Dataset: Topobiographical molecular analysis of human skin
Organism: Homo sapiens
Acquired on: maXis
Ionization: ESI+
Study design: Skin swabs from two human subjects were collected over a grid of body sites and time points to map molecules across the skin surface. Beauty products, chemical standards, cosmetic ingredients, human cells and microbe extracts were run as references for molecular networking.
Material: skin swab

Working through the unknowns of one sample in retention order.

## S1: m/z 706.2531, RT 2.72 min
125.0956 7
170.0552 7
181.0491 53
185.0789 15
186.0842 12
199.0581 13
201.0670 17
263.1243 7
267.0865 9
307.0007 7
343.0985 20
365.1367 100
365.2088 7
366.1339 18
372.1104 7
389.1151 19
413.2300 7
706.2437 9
Tentative composition C30H44NO18+.
Fragment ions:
- 125.0956 C8H13O+
- 181.0491 C9H9O4+
- 185.0789 C9H13O4+
- 199.0581 C9H11O5+
- 201.0670 C16H9+
- 263.1243 C15H19O4+
- 267.0865 C13H15O6+
- 365.1367 C22H21O5+
- 365.2088 C24H29O3+
- 372.1104 C12H22NO12+
- 413.2300 C25H33O5+
- 706.2437 precursor

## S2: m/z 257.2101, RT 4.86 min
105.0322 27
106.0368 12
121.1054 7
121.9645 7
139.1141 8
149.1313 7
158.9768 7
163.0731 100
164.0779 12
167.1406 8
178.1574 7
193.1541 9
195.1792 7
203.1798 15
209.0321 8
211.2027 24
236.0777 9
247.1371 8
Tentative composition C15H29O3+. Another ion of the same compound would help confirm this. Some main peaks are unassigned, so the spectrum may be mixed.

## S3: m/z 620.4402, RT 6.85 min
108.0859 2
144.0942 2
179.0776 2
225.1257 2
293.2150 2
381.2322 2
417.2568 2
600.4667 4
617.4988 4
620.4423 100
Tentative composition C30H63NNaO10+. Another ion of the same compound would help confirm this.
